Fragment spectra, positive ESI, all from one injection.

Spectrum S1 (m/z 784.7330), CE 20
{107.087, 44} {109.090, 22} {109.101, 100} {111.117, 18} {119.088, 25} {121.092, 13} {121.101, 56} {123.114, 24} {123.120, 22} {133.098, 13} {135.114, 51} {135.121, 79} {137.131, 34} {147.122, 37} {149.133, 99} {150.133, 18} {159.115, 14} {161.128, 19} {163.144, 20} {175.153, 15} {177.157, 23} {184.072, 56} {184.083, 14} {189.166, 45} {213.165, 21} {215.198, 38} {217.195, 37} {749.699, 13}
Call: Neutral losses: H2O + NH3 to 749.699. Fragments with one fitting formula: 149.133 C11H17+, 111.117 C8H15+, 107.087 C8H11+. No formula scored well. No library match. RT = 7.5 min

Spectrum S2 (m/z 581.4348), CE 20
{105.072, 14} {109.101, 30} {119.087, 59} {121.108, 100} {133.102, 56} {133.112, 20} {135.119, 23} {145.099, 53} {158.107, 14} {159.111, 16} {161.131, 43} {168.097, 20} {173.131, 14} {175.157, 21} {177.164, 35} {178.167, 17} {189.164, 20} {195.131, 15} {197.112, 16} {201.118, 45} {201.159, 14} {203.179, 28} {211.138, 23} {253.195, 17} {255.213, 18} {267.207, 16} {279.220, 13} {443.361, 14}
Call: Tentative composition C41H57O2+. This scan alone may not settle the call. Some main peaks are unassigned, so the spectrum may be mixed. RT = 7.6 min

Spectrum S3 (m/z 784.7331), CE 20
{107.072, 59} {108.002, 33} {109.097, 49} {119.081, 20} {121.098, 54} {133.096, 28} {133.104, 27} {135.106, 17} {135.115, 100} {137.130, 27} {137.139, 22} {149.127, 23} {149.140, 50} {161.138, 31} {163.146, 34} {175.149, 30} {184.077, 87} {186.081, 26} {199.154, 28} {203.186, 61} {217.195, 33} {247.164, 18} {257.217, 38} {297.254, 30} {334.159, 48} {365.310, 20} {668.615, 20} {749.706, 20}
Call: Fragments with one fitting formula: 149.140 C5H17N4O+, 149.127 C6H17N2O2+, 133.096 C5H13N2O2+. No formula scored well. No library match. RT = 7.5 min

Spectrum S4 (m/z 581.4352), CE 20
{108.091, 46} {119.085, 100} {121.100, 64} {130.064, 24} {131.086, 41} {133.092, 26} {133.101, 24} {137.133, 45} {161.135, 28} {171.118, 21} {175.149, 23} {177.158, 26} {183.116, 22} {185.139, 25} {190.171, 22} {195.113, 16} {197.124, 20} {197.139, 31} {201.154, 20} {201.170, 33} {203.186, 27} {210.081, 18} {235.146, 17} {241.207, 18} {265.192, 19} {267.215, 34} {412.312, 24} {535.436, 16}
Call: Tentative composition C41H57O2+. This scan alone may not settle the call. Some main peaks are unassigned, so the spectrum may be mixed. RT = 7.6 min

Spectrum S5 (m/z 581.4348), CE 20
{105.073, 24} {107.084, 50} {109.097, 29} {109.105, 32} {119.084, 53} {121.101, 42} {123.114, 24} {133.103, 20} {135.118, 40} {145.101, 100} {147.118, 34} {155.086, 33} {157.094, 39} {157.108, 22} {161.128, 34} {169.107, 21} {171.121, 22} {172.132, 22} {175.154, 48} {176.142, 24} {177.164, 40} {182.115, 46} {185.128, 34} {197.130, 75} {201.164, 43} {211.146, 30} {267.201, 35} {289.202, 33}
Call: Tentative composition C41H57O2+. Some main peaks are unassigned, so the spectrum may be mixed. RT = 7.6 min

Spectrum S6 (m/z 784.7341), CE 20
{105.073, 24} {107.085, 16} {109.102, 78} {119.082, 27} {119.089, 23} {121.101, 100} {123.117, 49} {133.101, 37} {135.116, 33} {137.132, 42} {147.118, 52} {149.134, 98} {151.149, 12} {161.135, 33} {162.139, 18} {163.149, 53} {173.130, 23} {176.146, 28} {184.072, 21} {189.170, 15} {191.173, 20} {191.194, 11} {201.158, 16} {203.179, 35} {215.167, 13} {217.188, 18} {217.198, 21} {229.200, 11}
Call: Fragments with one fitting formula: 163.149 C12H19+, 151.149 C11H19+, 149.134 C11H17+, 123.117 C9H15+, 109.102 C8H13+. No formula scored well. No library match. RT = 7.5 min

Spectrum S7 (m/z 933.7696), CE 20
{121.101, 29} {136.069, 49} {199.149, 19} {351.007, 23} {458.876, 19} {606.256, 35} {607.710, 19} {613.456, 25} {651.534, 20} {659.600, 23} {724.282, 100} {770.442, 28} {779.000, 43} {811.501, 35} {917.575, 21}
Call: Ion formula C59H101N2O6+; adduct and structure open. Another ion of the same compound would help confirm this. Some main peaks are unassigned, so the spectrum may be mixed. RT = 7.5 min

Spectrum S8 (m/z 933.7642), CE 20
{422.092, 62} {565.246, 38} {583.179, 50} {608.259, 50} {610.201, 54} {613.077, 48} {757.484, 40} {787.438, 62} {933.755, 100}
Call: Ion formula C59H101N2O6+; adduct and structure open. Another ion of the same compound would help confirm this. Some main peaks are unassigned, so the spectrum may be mixed. RT = 7.5 min

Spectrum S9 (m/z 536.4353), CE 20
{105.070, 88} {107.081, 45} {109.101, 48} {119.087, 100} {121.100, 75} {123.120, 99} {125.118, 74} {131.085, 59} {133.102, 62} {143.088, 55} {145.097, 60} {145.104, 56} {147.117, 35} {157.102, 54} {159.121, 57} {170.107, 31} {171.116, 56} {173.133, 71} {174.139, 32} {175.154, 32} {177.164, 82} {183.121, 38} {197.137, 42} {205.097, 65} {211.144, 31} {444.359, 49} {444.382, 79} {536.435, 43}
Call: Tentative composition C40H55+. The selected precursor is its M+1 isotope peak. RT = 7.4 min

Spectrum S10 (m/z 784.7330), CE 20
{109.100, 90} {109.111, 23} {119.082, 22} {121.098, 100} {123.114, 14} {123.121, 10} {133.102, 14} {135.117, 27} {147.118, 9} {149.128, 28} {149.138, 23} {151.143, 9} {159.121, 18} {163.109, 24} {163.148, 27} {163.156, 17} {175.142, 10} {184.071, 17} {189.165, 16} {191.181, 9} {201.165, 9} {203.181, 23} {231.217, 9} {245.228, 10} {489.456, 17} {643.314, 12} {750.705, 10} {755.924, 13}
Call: Fragments with one fitting formula: 163.156 C6H19N4O+, 149.138 C5H17N4O+. No formula scored well. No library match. RT = 7.5 min

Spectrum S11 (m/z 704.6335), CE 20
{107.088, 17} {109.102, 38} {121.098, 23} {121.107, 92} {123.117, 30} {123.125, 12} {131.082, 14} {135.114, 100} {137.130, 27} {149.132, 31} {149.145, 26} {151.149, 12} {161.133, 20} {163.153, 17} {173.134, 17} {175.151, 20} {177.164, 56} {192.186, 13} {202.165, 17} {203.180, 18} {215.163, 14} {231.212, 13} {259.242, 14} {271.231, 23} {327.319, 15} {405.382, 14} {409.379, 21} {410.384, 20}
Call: Tentative composition C48H82NO2+. Some main peaks are unassigned, so the spectrum may be mixed. RT = 7.6 min

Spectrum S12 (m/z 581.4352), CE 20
{105.069, 10}[C8H9+] {107.085, 12}[C8H11+] {109.100, 45}[C8H13+] {119.085, 100}[C9H11+] {119.093, 15} {121.104, 35} {123.117, 13}[C9H15+] {131.084, 12}[C10H11+] {133.102, 10}[C10H13+] {143.086, 9}[C11H11+] {145.099, 25} {147.114, 51} {149.130, 15} {151.151, 17} {157.101, 26}[C12H13+] {169.102, 15}[C13H13+] {175.146, 23} {177.164, 19}[C13H21+] {183.120, 14} {185.135, 9} {187.150, 15}[C14H19+] {201.163, 14}[C15H21+] {203.180, 30}[C15H23+] {209.131, 10}[C16H17+] {211.138, 43} {235.137, 10} {306.234, 10} {359.285, 9}
Call: Tentative composition C41H57O2+. This scan alone may not settle the call. Confidence 0.81. RT = 7.6 min.
Chance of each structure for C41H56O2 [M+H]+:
CC(C)=CCCC(C)=CC(=O)C=CC(C)=CC=CC(C)=CC=CC=C(C)C=CC=C(C)C=CC1=C(C)CC(O)CC1(C)C 0.27
CC(C=CC=C(C)C=CC(=O)C1=C(C)CCCC1(C)C)=CC=CC=C(C)C=CC=C(C)C=CC1=C(C)CC(O)CC1(C)C 0.17
CC(C=CC=C(C)C=CC(=O)C1C(C)=CCCC1(C)C)=CC=CC=C(C)C=CC=C(C)C=CC1=C(C)CC(O)CC1(C)C 0.03
something else 0.53

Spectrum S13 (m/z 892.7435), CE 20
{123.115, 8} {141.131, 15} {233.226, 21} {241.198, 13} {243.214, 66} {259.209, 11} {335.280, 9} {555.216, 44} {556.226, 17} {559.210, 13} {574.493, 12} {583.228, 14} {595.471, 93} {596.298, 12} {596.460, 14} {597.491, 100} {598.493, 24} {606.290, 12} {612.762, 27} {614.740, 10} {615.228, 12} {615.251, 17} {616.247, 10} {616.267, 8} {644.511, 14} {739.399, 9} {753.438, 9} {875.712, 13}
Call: Likely formula C57H94O6 ([M+NH4]+, ion C57H98NO6+). RT = 7.6 min

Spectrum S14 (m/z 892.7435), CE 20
{107.080, 36} {109.100, 41}[C8H13+] {145.096, 17} {242.203, 11} {261.220, 12}[C18H29O+] {555.226, 47} {557.219, 15} {582.740, 10} {583.225, 23} {595.432, 14}[C38H59O5+] {595.471, 36}[C39H63O4+] {595.505, 11}[C40H67O3+] {596.458, 18} {596.500, 25}[C39H66NO3+] {597.482, 100}[C39H65O4+] {597.518, 16}[C40H69O3+] {598.486, 51}[C38H64NO4+] {598.509, 36}[C35H68NO6+] {599.512, 14} {606.282, 10} {612.744, 12} {613.256, 12} {614.222, 19} {615.263, 24} {754.398, 11} {875.705, 24}[C57H95O6+ (NH3 lost)] {876.716, 54}[C56H94NO6+ (CH4 lost)] {892.734, 47}[precursor]
Call: Tentative composition C57H98NO6+. Confidence 0.83. RT = 7.5 min

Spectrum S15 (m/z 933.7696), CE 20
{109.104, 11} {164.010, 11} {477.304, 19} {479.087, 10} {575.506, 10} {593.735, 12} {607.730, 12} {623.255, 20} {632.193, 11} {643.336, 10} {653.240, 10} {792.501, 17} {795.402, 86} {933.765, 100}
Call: Ion formula C59H101N2O6+; adduct and structure open. Another ion of the same compound would help confirm this. RT = 7.5 min

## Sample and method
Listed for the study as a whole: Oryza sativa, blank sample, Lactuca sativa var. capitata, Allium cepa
MS platform: Waters Xevo G2 Q-Tof
Sample metadata: cultivar: Kyoshizuku; tissue: leaf, stem; growth med: soil (promix and vermiculite); organism: Cucumis sativus
Data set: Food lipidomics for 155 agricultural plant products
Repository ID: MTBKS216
